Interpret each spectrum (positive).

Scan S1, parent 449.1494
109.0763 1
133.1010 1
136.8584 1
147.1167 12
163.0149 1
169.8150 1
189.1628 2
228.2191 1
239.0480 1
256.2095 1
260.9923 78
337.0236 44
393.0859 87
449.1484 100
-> Precursor loses C4H8 to 393.0859. Low-mass fragments fit 147.1167 C11H15+. Formula: undetermined. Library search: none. Observed at 10.1 min.

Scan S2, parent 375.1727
119.0855 2
263.0464 46 C13H12O4P+
282.2786 1
319.1090 100 C17H20O4P+ loss of C4H8
375.1715 54 C21H28O4P+ (precursor)
-> Ion formula probably C21H28O4P+. Confidence 0.58. Observed at 10.1 min.

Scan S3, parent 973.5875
263.0222 4 C9H13O5P2+
319.1713 11
375.2184 53 C22H31O5+
376.2391 1
431.2103 39 C21H37O5P2+
487.2589 100
488.0311 2
531.2645 2
593.2756 1
646.3887 1
840.2036 1
913.1904 2
917.7610 1
929.7175 1
951.8821 1
954.4331 2
955.4672 1
956.5251 2
957.4966 2
971.2208 1
-> Ion formula probably C58H87O8P2+. A better scan would help confirm this. Confidence 0.82. Observed at 10.4 min.
Ranked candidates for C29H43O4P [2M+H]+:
  CC(C)(C)c1cc2c(c(C(C)(C)C)c1)OP(=O)(O)Oc1c(cc(C(C)(C)C)cc1C(C)(C)C)C2 (30%)
  something else (70%)

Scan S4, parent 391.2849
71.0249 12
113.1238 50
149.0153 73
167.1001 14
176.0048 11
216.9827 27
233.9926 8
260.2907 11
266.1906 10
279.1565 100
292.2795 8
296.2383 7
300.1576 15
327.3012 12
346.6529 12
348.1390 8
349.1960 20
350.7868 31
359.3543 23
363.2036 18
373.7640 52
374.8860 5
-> Ion formula probably C24H39O4+. Some main peaks are unassigned, so the spectrum may be mixed. Observed at 10.5 min.

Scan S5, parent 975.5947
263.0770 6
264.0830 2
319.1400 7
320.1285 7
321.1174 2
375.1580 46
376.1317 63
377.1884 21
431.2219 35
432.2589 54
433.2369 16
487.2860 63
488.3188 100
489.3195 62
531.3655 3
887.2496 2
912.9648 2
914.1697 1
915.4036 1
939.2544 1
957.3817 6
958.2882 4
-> Ion formula probably C58H87O8P2+. What was isolated is the M+2 isotope of that ion. Confidence 0.57. Observed at 10.5 min.

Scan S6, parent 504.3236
110.0932 1
131.8381 1
158.1488 1
231.2439 1
255.9767 1
319.1103 5 C17H20O4P+
375.1714 100 C21H28O4P+
431.2342 65 C25H36O4P+ loss of C4H11N
473.1241 1
487.2961 20 C29H44O4P+ loss of NH3
490.7901 2
-> Ion formula probably C29H47NO4P+. Confidence 0.59. Observed at 10.8 min.
Ranked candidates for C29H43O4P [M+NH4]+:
  CC(C)(C)c1cc2c(c(C(C)(C)C)c1)OP(=O)(O)Oc1c(cc(C(C)(C)C)cc1C(C)(C)C)C2 (29%)
  something else (71%)

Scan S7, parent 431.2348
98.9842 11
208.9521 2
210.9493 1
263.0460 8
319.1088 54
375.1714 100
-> Precursor loses C4H8 to 375.1714. Formula candidates: C25H36O4P+, score 0.32. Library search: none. Observed at 10.8 min.

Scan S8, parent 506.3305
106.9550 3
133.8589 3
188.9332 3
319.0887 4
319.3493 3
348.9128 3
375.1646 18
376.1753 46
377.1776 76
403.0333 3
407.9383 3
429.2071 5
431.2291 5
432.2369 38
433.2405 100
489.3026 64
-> Precursor loses NH3 to 489.3026. Formula candidates: C29H48NO4S+, score 0.46. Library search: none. Observed at 11.3 min.

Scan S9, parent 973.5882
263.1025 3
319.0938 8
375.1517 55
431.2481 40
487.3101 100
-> Ion formula probably C58H87O8P2+. A better scan would help confirm this. Confidence 0.82. Observed at 11.4 min.
Ranked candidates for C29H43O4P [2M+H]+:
  CC(C)(C)c1cc2c(c(C(C)(C)C)c1)OP(=O)(O)Oc1c(cc(C(C)(C)C)cc1C(C)(C)C)C2 (30%)
  something else (70%)

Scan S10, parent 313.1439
91.0544 100 C7H7+
95.0855 5 C7H11+
105.0337 34 C7H5O+
107.0493 12 C7H7O+
109.1014 4 C8H13+
111.0444 13 C6H7O2+
117.0700 14 C9H9+
123.1167 4
129.0547 14 C6H9O3+
149.0233 56 C8H5O3+
183.1018 8 C10H15O3+
193.1014 10 C15H13+
201.0461 8
207.1171 8 C16H15+
209.0957 13 C15H13O+
217.1009 7 C17H13+ loss of C2H8O4
235.1114 8 C17H15O+ loss of C2H6O3
257.2479 4
267.0840 10
271.1646 5
283.0309 4
295.1487 11
-> Likely formula C19H20O4 ([M+H]+, ion C19H21O4+). Class: Benzene and substituted derivatives. Confidence 0.90. Observed at 11.4 min.

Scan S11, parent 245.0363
165.0698 1 C13H9+ loss of CHClO2
181.0648 5 C13H9O+ loss of CHClO
182.0726 13 C13H10O+•
197.0597 1 C13H9O2+ loss of CHCl
217.0412 2 C13H10ClO+ loss of CO
227.0256 1 C14H8ClO+ loss of H2O
245.0363 100 C14H10ClO2+ (precursor)
-> Ion formula probably C14H10ClO2+. Confidence 0.66. Observed at 11.5 min.

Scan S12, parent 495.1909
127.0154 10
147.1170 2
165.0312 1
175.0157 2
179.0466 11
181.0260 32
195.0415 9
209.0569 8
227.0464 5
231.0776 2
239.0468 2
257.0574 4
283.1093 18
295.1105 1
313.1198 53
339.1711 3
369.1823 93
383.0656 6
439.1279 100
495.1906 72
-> Precursor loses C4H8 to 439.1279. Formula candidates: C21H37O9P2+, score 0.56. Top candidate: [M+H]+ of C21H36O9P2. If C21H37O9P2+: fragments: 439.1279 C17H29O9P2+, 383.0656 C13H21O9P2+, 369.1823 C19H30O5P+, 313.1198 C15H22O5P+, 283.1093 C14H20O4P+, 227.0464 C10H12O4P+, 209.0569 C7H14O5P+, 195.0415 C6H12O5P+, 181.0260 C5H10O5P+, 179.0466 C6H12O4P+, 127.0154 C2H8O4P+. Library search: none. Observed at 11.5 min.

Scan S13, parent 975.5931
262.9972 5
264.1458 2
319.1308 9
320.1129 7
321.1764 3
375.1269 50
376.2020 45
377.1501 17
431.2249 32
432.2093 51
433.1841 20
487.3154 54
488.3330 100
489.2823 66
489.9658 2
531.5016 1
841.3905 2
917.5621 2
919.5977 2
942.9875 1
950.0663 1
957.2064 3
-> Ion formula probably C58H87O8P2+. What was isolated is the M+2 isotope of that ion. Confidence 0.57. Observed at 11.6 min.

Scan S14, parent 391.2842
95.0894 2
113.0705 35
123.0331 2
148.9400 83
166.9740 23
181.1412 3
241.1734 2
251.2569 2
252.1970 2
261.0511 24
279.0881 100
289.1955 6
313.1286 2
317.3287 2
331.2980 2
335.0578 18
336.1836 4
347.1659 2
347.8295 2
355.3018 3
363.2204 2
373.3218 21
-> Ion formula probably C24H39O4+. A better scan would help confirm this. Some main peaks are unassigned, so the spectrum may be mixed. Observed at 11.6 min.

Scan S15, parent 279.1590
95.0855 32 C7H11+
98.9762 6
105.0336 15 C7H5O+
109.1012 25 C8H13+
115.0137 20
121.1007 10 C9H13+
123.1169 26 C9H15+
133.1013 8 C10H13+
135.1168 12 C10H15+
137.1325 11 C10H17+
145.1008 6 C11H13+
147.1166 10 C11H15+
149.0231 100 C8H5O3+
149.1324 8 C11H17+
151.1475 6 C11H19+
174.9987 11
197.0915 39
220.9170 8
223.1683 8 C14H23O2+ loss of C2O2
243.2112 13
261.1795 8
261.2209 37
-> Likely formula C16H22O4 ([M+H]+, ion C16H23O4+). Class: Benzene and substituted derivatives. Confidence 0.78. Observed at 11.7 min.

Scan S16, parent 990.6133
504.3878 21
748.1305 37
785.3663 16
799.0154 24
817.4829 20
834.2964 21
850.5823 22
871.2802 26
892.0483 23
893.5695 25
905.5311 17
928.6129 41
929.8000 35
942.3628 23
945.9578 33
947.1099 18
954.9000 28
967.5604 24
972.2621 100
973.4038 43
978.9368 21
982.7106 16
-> Ion formula probably C58H90NO8P2+. Another ion of the same compound would help confirm this. Some main peaks are unassigned, so the spectrum may be mixed. Observed at 11.7 min.

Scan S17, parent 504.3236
98.8783 1
116.9861 2
140.1873 1
163.1473 1
206.0414 1
223.9042 1
248.9001 2
281.2989 1
319.1095 5 C17H20O4P+
345.0654 1
358.9962 1
375.1711 100 C21H28O4P+
431.2334 68 C25H36O4P+ loss of C4H11N
481.4299 1
487.2958 15 C29H44O4P+ loss of NH3
500.5393 2
-> Ion formula probably C29H47NO4P+. Confidence 0.59. Observed at 11.8 min.
Ranked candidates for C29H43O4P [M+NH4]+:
  CC(C)(C)c1cc2c(c(C(C)(C)C)c1)OP(=O)(O)Oc1c(cc(C(C)(C)C)cc1C(C)(C)C)C2 (38%)
  something else (62%)

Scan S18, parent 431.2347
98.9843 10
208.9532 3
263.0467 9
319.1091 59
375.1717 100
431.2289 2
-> Precursor loses C4H8 to 375.1717. Formula candidates: C25H36O4P+, score 0.30. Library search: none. Observed at 11.8 min.

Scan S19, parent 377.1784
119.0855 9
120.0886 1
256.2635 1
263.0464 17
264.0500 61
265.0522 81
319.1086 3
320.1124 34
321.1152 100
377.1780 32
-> Precursor loses C4H8 to 321.1152. Low-mass fragments fit 119.0855 C9H11+. Formula: undetermined. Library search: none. Observed at 11.9 min.

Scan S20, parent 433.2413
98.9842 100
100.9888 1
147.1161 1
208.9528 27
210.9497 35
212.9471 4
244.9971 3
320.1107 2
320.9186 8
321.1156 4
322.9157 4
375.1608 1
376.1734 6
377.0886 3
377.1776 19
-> Ion formula probably C28H34ClN2+. A better scan would help confirm this. Some main peaks are unassigned, so the spectrum may be mixed. Observed at 12.0 min.

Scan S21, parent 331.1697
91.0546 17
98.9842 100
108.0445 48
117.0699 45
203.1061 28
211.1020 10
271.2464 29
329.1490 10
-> Low-mass fragments fit 117.0699 C9H9+, 108.0445 C6H6NO+, 91.0546 C7H7+. Possible markers: 91.0546 (benzyl or tropylium). Formula: undetermined. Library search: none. Observed at 12.1 min.

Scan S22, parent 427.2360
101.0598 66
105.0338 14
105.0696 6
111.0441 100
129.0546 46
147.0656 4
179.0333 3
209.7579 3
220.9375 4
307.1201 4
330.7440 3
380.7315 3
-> Low-mass fragments fit 105.0696 C8H9+, 101.0598 C5H9O2+. Formula candidates: C19H41O6P2+, score 0.21. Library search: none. Observed at 12.3 min.

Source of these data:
Source: Homo sapiens
Instrument: LTQ Orbitrap Velos
Study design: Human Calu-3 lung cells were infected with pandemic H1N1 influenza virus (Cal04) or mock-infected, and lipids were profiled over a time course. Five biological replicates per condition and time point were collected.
Sample: material: cultured lung cells, lipid extract; treatment: pandemic H1N1 influenza virus (Cal04); strain: Calu-3; time: 12 h; extract: MPLEx chloroform/methanol, organic phase (lipids); method: lipidomics LC-MS/MS, positive mode, C18 column, LTQ Orbitrap Velos
Title: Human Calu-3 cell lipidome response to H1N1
Keywords: omics, lipidomics, H7N9
